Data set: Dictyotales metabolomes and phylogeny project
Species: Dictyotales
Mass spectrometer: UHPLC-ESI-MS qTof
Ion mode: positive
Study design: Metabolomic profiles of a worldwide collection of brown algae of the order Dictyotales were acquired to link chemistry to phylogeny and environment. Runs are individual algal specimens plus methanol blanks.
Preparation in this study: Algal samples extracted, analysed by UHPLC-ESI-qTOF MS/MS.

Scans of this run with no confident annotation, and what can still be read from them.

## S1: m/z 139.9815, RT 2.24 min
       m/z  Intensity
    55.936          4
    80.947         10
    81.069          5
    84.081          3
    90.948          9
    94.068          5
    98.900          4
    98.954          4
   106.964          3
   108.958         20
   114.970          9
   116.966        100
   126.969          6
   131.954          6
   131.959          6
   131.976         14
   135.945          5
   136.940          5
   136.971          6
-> Reads as inorganic or metal-containing ion. This scan alone may not settle the call.

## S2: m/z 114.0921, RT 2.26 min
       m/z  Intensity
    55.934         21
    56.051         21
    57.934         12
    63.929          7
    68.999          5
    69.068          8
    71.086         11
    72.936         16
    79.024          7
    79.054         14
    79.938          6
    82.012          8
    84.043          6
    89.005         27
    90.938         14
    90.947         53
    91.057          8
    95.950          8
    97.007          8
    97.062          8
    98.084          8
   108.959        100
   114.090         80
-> Mass differences fit H2O + NH3 to 79.054, HNCO to 71.086. By mass alone: 71.086 C5H11+.

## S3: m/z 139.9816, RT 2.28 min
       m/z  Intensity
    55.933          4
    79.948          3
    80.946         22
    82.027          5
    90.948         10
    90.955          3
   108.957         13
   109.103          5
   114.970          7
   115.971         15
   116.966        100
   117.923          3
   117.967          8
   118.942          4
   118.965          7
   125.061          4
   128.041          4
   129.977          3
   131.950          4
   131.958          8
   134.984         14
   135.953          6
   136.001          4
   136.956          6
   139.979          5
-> Reads as inorganic or metal-containing ion. This scan alone may not settle the call.

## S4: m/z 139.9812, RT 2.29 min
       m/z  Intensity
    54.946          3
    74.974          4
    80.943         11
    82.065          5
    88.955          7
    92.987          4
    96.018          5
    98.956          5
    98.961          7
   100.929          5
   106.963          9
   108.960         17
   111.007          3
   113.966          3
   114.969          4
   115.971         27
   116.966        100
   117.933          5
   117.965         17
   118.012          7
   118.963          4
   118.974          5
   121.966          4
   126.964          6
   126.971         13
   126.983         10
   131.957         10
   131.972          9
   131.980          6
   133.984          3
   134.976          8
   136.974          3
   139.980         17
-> Reads as inorganic or metal-containing ion. This scan alone may not settle the call.

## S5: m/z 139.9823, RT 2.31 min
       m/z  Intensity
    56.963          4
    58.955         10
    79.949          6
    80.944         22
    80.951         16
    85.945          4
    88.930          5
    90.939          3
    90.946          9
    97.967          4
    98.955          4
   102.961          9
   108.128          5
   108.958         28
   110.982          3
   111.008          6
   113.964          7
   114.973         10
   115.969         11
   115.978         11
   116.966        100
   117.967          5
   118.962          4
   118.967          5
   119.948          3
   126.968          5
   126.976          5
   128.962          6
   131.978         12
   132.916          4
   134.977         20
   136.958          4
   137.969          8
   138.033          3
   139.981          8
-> Reads as inorganic or metal-containing ion. This scan alone may not settle the call.

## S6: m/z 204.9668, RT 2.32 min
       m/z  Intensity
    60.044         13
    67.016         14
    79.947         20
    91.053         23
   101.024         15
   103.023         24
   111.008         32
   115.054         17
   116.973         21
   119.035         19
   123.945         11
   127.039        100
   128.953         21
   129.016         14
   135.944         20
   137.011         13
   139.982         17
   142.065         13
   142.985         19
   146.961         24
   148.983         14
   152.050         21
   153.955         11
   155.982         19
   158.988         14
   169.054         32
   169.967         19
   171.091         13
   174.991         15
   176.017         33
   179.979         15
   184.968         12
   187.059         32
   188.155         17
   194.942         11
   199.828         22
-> No confident match or formula.

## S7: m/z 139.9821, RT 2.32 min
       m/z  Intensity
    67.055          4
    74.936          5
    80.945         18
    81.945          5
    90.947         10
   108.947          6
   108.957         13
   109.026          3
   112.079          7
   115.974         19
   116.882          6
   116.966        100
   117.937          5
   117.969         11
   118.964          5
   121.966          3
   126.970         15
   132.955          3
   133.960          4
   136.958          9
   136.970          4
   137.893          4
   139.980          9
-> Reads as inorganic or metal-containing ion. This scan alone may not settle the call.

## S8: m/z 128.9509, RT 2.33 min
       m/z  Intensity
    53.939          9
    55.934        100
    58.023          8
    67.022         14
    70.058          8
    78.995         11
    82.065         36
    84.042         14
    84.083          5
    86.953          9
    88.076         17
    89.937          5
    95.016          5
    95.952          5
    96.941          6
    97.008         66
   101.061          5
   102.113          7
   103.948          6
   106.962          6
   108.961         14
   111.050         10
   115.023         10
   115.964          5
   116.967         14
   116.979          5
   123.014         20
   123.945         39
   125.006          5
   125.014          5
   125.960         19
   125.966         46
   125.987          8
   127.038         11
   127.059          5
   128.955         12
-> Best ion formula, uncertain: C2H3Cl2O2+. This scan alone may not settle the call. Some main peaks are unassigned, so the spectrum may be mixed.
